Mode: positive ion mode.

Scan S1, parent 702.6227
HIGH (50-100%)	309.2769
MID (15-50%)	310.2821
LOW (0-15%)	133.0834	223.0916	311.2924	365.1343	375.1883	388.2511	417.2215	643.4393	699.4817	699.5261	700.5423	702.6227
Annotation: Best ion formula, uncertain: C41H84NO7+. This ion alone may not settle the call. tR 653 s.
Assigned peaks: m/z 702.6227 C41H84NO7+ precursor | m/z 311.2924 C20H39O2+ | m/z 309.2769 C20H37O2+

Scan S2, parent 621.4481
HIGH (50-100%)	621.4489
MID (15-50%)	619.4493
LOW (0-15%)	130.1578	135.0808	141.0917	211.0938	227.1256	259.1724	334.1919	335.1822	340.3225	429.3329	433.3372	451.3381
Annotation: Best ion formula, uncertain: C38H62NaO5+. This ion alone may not settle the call. tR 654 s.

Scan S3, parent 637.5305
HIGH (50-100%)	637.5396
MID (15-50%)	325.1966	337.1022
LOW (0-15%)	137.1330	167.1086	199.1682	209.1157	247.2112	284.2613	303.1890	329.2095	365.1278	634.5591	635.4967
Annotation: Not annotated. tR 654 s.

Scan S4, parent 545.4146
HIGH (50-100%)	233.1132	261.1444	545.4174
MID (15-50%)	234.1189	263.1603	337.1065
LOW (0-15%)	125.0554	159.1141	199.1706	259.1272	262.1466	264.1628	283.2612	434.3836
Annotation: C32H58NaO5+; most likely C32H58O5 as [M+Na]+. No structure assigned. This scan alone may not settle the call. tR 656 s.
Assigned peaks: m/z 545.4174 C32H58NaO5+ precursor | m/z 283.2612 C18H35O2+ | m/z 263.1603 C14H24NaO3+ | m/z 261.1444 C14H22NaO3+ | m/z 233.1132 C12H18NaO3+

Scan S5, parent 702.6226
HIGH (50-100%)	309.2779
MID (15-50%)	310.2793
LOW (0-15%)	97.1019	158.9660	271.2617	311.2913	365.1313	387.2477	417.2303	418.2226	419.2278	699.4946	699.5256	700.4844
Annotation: Best ion formula, uncertain: C41H84NO7+. tR 656 s.
Assigned peaks: m/z 309.2779 C20H37O2+

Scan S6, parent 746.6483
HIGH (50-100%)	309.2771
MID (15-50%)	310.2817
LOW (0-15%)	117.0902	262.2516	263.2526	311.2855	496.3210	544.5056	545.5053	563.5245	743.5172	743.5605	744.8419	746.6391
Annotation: Best ion formula, uncertain: C43H88NO8+. This ion alone may not settle the call. tR 658 s.
Assigned peaks: m/z 309.2771 C20H37O2+ | m/z 262.2516 C18H32N+

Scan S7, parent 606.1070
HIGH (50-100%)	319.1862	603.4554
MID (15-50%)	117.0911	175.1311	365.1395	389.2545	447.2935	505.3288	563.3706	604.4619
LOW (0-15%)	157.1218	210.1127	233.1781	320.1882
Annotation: By mass alone: 157.1218 C9H17O2+, 117.0911 C6H13O2+. tR 658 s.

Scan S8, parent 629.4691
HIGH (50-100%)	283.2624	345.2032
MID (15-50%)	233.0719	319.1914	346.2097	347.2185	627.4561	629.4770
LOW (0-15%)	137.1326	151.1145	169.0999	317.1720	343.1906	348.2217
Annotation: By mass alone: 169.0999 C13H13+, 137.1326 C10H17+. tR 659 s.

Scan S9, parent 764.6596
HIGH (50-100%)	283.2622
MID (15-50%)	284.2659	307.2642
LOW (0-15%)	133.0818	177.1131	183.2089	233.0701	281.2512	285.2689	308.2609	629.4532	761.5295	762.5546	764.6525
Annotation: Best ion formula, uncertain: C43H90NO9+. This scan alone may not settle the call. tR 660 s.
Assigned peaks: m/z 764.6525 C43H90NO9+ precursor | m/z 283.2622 C18H35O2+
Candidates for C43H86O9 [M+NH4]+, with the chance of each: CCCCCCCCCCCCCCCC(=O)OCCOCCOCCOCCOCCOCCOCCOCCCCCCCCCCCCC: 0.34 | other: 0.66

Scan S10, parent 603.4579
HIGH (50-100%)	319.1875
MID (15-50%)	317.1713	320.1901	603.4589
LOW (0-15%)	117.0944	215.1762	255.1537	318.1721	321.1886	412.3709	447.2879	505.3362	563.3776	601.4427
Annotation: Best ion formula, uncertain: C35H64NaO6+. tR 660 s.
Assigned peaks: m/z 603.4589 C35H64NaO6+ precursor | m/z 319.1875 C17H28NaO4+ | m/z 317.1713 C17H26NaO4+
Candidates for C35H64O6 [M+Na]+, with the chance of each: Giganin, CCCCCCCCCCCCCCC(O)C(O)CCC=CCCC(O)CCCCCC(O)CC1=CC(C)OC1=O: 0.10 | Murisolin, CCCCCCCCCCCCC(O)C1CCC(C(O)CCCCCCCCCCC(O)CC2=CC(C)OC2=O)O1: 0.05 | CCCCCCCCCCCCCCC(O)C1CC(O)C(CCCCCCCCCC(O)CC2=CC(C)OC2=O)O1: 0.04 | Corossoline, CCCCCCCCCCCCC(O)C1CCC(C(O)CCCCC(O)CCCCCCCC2=CC(C)OC2=O)O1: 0.04 | Longifolicin, CCCCCCCCCCCCCCC(O)C1CCC(C(O)CCC(O)CCCCCCCC2=CC(C)OC2=O)O1: 0.03 | other: 0.74

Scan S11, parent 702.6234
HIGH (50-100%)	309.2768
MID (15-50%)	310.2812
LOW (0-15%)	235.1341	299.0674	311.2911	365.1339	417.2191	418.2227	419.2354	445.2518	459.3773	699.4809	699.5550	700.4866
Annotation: Best ion formula, uncertain: C41H84NO7+. tR 660 s.
Assigned peaks: m/z 309.2768 C20H37O2+

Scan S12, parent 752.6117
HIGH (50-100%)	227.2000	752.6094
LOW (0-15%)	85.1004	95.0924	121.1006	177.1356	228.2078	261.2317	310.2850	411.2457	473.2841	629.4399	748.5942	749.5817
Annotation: By mass alone: 121.1006 C9H13+, 85.1004 C6H13+. tR 663 s.

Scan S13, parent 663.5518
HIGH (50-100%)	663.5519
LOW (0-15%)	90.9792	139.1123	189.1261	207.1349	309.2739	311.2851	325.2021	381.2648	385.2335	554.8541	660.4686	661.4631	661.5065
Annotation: Best ion formula, uncertain: C41H75O6+. This scan alone may not settle the call. tR 664 s.

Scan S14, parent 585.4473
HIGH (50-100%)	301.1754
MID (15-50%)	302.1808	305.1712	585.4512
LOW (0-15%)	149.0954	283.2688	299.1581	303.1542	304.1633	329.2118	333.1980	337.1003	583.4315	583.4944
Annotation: Best ion formula, uncertain: C37H61O5+. This scan alone may not settle the call. Some main peaks are unassigned, so the spectrum may be mixed. tR 665 s.

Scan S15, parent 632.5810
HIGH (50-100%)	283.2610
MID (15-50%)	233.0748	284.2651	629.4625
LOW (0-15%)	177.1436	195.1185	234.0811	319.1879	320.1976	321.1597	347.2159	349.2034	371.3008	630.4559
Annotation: Tentatively CCCCCCCCCCCCCCCC(=O)OCCOCCOCCOCCOCCCCCCCCCCCCC or a related isomer (C37H74O6, [M+NH4]+). This scan alone may not settle the call. tR 666 s.
Assigned peaks: m/z 283.2610 C18H35O2+
Candidates for C37H74O6 [M+NH4]+, with the chance of each: CCCCCCCCCCCCCCCC(=O)OCCOCCOCCOCCOCCCCCCCCCCCCC: 0.36 | other: 0.64

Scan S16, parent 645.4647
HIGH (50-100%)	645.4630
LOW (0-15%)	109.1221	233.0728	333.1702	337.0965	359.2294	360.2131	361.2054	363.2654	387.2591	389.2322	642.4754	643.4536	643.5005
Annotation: Unassigned. tR 667 s.

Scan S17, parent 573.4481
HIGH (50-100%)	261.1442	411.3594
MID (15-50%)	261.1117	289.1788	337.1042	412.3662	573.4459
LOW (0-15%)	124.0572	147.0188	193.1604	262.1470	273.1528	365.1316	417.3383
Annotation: Ion formula C36H61O5+; adduct and structure open. This scan alone may not settle the call. tR 671 s.
Assigned peaks: m/z 573.4459 C36H61O5+ precursor | m/z 411.3594 C29H47O+ (loss of C7H14O4) | m/z 289.1788 C18H25O3+ | m/z 261.1117 C15H17O4+

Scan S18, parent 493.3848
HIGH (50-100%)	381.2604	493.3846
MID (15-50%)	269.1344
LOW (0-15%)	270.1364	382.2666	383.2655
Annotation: C28H54NaO5+; most likely C28H54O5 as [M+Na]+. No structure assigned. tR 672 s.
Assigned peaks: m/z 493.3846 C28H54NaO5+ precursor | m/z 381.2604 C20H38NaO5+ (loss of C8H16) | m/z 269.1344 C12H22NaO5+
Candidates for C28H54O5 [M+Na]+, with the chance of each: 2-ethylhexyl 6-[6-(2-ethylhexoxy)-6-oxohexoxy]hexanoate, CCCCC(CC)COC(=O)CCCCCOCCCCCC(=O)OCC(CC)CCCC: 0.21 | CCCCC(CC)COC(=O)CC(OCC(CC)CCCC)C(=O)OCC(CC)CCCC (in silico): 0.03 | other: 0.76

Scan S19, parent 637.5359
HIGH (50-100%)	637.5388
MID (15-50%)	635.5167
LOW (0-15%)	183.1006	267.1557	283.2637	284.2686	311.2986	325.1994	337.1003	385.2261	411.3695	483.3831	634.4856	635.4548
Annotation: Best ion formula, uncertain: C39H73O6+. This scan alone may not settle the call. tR 673 s.

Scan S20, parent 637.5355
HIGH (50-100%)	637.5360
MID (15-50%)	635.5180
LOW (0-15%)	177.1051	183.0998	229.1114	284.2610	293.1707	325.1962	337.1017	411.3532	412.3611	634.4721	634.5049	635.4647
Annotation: Best ion formula, uncertain: C39H73O6+. This scan alone may not settle the call. tR 674 s.

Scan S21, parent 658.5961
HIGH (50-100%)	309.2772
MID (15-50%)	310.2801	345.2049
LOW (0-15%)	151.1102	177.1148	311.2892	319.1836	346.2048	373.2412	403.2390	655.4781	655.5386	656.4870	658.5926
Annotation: Candidate ion formulas, none certain: C39H80NO6+ (32% of fragment height). tR 676 s.

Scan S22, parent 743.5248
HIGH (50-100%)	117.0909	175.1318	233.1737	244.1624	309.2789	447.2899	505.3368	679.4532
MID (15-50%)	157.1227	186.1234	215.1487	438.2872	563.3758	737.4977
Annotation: By mass alone: 157.1227 C9H17O2+, 117.0909 C6H13O2+. tR 678 s.

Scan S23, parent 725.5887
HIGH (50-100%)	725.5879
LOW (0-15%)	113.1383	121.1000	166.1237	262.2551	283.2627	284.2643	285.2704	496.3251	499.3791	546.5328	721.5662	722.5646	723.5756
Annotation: Best ion formula, uncertain: C41H82NaO8+. This ion alone may not settle the call. tR 678 s.

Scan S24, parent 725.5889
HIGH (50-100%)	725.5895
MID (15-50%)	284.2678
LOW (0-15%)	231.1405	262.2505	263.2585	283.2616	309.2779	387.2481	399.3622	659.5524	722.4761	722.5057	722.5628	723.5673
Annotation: Best ion formula, uncertain: C41H82NaO8+. This ion alone may not settle the call. tR 679 s.

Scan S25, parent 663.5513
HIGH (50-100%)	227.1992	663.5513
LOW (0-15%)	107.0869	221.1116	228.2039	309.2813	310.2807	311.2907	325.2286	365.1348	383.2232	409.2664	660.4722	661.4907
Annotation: Best ion formula, uncertain: C41H75O6+. This scan alone may not settle the call. tR 679 s.
Assigned peaks: m/z 663.5513 C41H75O6+ precursor | m/z 227.1992 C14H27O2+

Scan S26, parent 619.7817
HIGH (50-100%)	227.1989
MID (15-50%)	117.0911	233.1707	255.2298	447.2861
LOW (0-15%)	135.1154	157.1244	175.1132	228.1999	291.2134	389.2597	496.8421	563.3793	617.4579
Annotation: By mass alone: 117.0911 C6H13O2+. tR 680 s.

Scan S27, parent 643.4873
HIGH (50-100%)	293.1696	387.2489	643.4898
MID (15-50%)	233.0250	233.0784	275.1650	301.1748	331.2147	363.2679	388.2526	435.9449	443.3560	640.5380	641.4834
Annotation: Best ion formula, uncertain: C38H68NaO6+. This scan alone may not settle the call. tR 680 s.

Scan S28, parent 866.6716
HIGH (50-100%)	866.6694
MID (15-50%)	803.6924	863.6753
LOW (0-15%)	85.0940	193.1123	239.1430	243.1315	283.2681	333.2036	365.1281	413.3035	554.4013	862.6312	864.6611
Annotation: Best ion formula, uncertain: C48H93NNaO10+. This ion alone may not settle the call. tR 681 s.

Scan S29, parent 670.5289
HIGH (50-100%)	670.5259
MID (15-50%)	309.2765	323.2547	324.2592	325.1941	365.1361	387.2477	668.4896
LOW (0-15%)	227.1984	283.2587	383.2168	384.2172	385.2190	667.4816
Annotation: No confident match or formula. tR 683 s.

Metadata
Species: Homo sapiens
MS platform: maXis
Study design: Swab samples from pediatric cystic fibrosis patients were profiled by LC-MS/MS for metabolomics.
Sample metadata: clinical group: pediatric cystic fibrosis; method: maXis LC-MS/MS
Dataset: Pediatric CF samples
Tags: Cystic fibrosis, pediatric
